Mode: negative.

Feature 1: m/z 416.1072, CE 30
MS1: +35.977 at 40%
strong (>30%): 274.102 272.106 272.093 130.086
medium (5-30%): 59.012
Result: Low-mass fragments fit 59.012 C2H3O2-. Candidate ion formulas, none certain: C17H23NO9P-, score 0.18; C19H18N3O8-, score 0.14. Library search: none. Eluted at 4.3 min.

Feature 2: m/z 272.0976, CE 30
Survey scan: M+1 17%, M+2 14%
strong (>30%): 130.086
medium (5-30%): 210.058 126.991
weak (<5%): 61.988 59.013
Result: Candidate ion formulas, none certain: C8H18NO9-, score 0.31; C12H18NO4S-, score 0.09. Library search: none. Eluted at 4.3 min.

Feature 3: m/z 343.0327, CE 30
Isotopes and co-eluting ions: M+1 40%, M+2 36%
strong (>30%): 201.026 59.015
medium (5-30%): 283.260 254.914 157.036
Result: Low-mass fragments fit 59.015 C2H3O2-. No confident formula. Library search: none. Eluted at 4.1 min.

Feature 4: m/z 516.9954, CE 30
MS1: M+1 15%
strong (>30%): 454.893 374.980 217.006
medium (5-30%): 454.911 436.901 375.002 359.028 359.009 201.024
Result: Reads as metal adduct ion. Confidence 0.51. Eluted at 4.2 min.

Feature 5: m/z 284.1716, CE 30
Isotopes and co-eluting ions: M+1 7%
strong (>30%): 61.988
medium (5-30%): 158.037 59.020 59.013 [C2H3O2-]
Result: Best ion formula, uncertain: C11H26NO7-. Confidence 0.57. Eluted at 4.2 min.

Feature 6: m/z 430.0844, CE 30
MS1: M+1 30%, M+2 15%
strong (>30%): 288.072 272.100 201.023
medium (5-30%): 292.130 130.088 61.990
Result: Candidate ion formulas, none certain: C12H21N3O12P-, score 0.13. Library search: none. Eluted at 4.2 min.

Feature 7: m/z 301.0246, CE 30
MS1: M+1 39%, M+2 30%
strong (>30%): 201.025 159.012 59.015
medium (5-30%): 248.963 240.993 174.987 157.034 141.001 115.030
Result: Low-mass fragments fit 59.015 C2H3O2-. No confident formula. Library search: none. Eluted at 4.3 min.

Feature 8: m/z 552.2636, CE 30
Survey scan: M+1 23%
strong (>30%): 508.239 [C23H34N5O8- loss of C2H4O]
medium (5-30%): 552.262 [precursor] 490.234 [C23H32N5O7- loss of C2H6O2] 478.231 [C22H32N5O7- loss of C3H6O2] 448.213 [C22H30N3O7-]
weak (<5%): 522.260 [C24H36N5O8- loss of CH2O] 508.197 313.147 290.114 221.091 87.016
Result: Ion C25H38N5O9-, likely [M-H]- of C25H39N5O9; structure open. Confidence 0.74. Eluted at 4.2 min.
Structure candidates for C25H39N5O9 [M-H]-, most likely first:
CC(C)CC(NC(=O)C(NC(=O)C(Cc1ccc(O)cc1)NC(=O)C(N)CO)C(C)O)C(=O)NC(C)C(=O)O: 0.13
none of these: 0.87

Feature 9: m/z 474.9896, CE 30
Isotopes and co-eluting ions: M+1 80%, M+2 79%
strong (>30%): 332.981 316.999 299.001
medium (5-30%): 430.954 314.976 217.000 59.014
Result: Reads as inorganic or metal-containing ion. This scan alone may not settle the call. Confidence 0.78. Eluted at 4.2 min.

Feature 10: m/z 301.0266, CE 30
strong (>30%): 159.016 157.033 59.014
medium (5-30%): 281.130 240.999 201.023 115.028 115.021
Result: Low-mass fragments fit 59.014 C2H3O2-. Candidate ion formulas, none certain: C14H9N2O4S-, score 0.43. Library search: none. Eluted at 4.3 min.

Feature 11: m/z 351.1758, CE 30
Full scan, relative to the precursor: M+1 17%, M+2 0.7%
strong (>30%): 130.087 [C6H12NO2-]
medium (5-30%): 119.035 [C4H7O4-] 100.039 [C4H6NO2-] 59.013 [C2H3O2-]
weak (<5%): 101.026
Result: Best ion formula, uncertain: C14H27N2O8-. Confidence 0.52. Eluted at 4.3 min.

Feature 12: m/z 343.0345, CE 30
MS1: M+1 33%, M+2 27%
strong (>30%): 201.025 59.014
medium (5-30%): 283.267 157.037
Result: Low-mass fragments fit 59.014 C2H3O2-. No confident formula. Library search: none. Eluted at 4.2 min.

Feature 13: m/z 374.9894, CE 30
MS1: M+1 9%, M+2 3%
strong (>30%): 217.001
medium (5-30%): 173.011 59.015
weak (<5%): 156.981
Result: Low-mass fragments fit 59.015 C2H3O2-. Candidate ion formulas, none certain: C8H12N2O11PS-, score 0.09. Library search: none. Eluted at 4.2 min.

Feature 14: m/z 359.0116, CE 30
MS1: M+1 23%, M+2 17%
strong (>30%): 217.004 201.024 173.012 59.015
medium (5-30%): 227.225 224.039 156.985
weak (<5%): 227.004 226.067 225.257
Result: Low-mass fragments fit 59.015 C2H3O2-. Candidate ion formulas, none certain: C8H12N2O12P-, score 0.10. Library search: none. Eluted at 4.2 min.

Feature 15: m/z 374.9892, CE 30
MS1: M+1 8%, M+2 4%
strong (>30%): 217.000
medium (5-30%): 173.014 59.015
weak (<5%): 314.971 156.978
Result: Low-mass fragments fit 59.015 C2H3O2-. Candidate ion formulas, none certain: C8H12N2O11PS-, score 0.08. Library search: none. Eluted at 4.2 min.

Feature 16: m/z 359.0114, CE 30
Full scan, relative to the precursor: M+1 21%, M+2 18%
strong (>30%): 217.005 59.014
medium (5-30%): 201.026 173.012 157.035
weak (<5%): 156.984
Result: Low-mass fragments fit 59.014 C2H3O2-. No confident formula. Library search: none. Eluted at 4.1 min.

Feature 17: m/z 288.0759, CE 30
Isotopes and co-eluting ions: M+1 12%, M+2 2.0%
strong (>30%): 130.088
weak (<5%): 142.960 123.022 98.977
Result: Candidate ion formulas, none certain: C8H20NO6P2-, score 0.72. The first would be C8H21NO6P2 as [M-H]-. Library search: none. Eluted at 4.3 min.

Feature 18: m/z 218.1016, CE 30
strong (>30%): 60.018 59.015 [C2H3O2-]
medium (5-30%): 157.987 157.978 156.979 146.086 100.989 [C3HO4-] 88.041 [C3H6NO2-] 71.048 71.018 60.994 [CHO3-]
weak (<5%): 71.055 44.017
Result: Ion formula C9H16NO5-; adduct and structure open. This scan alone may not settle the call. Confidence 0.96. The spectrum may be mixed. Eluted at 4.2 min.

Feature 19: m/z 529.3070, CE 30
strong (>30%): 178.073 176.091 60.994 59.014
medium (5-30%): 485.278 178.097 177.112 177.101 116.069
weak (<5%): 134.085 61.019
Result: Low-mass fragments fit 59.014 C2H3O2-. Candidate ion formulas, none certain: C33H41N2O4-, score 0.14. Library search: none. Eluted at 4.4 min.

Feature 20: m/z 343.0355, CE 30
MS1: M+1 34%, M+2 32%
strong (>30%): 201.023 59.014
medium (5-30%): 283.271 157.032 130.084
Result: Low-mass fragments fit 59.014 C2H3O2-. No confident formula. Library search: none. Eluted at 4.3 min.

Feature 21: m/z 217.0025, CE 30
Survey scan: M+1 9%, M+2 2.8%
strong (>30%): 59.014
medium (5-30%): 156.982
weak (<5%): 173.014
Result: Losses from the precursor: C2H4O2 to 156.982. Low-mass fragments fit 59.014 C2H3O2-. Candidate ion formulas, none certain: C5H5N4O4S-, score 0.57; C4H11O6P2-, score 0.43. The first would be C5H6N4O4S as [M-H]-. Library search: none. Eluted at 4.2 min.

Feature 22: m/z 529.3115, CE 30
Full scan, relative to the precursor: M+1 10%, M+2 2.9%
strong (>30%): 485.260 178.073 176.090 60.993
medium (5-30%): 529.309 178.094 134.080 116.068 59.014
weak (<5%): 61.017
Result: Low-mass fragments fit 134.080 C5H12NO3-, 59.014 C2H3O2-. Candidate ion formulas, none certain: C26H45N2O9-, score 0.10. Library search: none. Eluted at 4.3 min.

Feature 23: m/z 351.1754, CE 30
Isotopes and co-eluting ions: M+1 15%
strong (>30%): 130.086 [C6H12NO2-]
medium (5-30%): 100.039 [C4H6NO2-] 89.023 [C3H5O3-] 59.015 [C2H3O2-]
weak (<5%): 119.035 [C4H7O4-] 101.023 83.013
Result: Best ion formula, uncertain: C14H27N2O8-. Confidence 0.52. Eluted at 4.3 min.

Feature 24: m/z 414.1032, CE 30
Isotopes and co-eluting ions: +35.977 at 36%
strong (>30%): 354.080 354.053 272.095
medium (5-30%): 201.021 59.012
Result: Losses from the precursor: C2H4O2 to 354.080. No confident formula. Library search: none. Eluted at 4.2 min.

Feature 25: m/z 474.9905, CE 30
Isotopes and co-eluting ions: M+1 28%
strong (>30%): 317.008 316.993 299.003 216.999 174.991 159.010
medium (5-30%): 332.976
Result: Reads as inorganic or metal-containing ion. This scan alone may not settle the call. Confidence 0.78. Eluted at 4.3 min.

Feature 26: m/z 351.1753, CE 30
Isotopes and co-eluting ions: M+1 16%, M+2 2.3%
strong (>30%): 130.088 [C6H12NO2-]
medium (5-30%): 119.035 [C4H7O4-] 59.014 [C2H3O2-]
weak (<5%): 101.025 100.040 [C4H6NO2-] 89.024 [C3H5O3-]
Result: Best ion formula, uncertain: C14H27N2O8-. Confidence 0.52. Eluted at 4.4 min.

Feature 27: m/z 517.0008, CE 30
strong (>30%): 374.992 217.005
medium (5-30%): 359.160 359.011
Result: Reads as metal adduct ion. Confidence 0.51. Eluted at 4.3 min.

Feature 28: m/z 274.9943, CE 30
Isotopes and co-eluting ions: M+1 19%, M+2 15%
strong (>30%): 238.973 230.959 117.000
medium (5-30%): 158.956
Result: Reads as inorganic or metal-containing ion. This scan alone may not settle the call. Confidence 0.78. Eluted at 4.2 min.

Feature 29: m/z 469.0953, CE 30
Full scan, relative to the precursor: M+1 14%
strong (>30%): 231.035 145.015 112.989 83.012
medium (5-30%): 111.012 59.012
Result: Low-mass fragments fit 59.012 C2H3O2-. Candidate ion formulas, none certain: C24H21O8S-, score 0.19. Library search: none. Eluted at 4.0 min.

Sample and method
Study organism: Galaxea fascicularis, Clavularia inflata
MS platform: ABI Sciex 6600 TripleTOF
Material: whole coral holobiont
Treatment: heat stress (33 °C)
Method: HILIC, negative mode
Time: 72 h
Sample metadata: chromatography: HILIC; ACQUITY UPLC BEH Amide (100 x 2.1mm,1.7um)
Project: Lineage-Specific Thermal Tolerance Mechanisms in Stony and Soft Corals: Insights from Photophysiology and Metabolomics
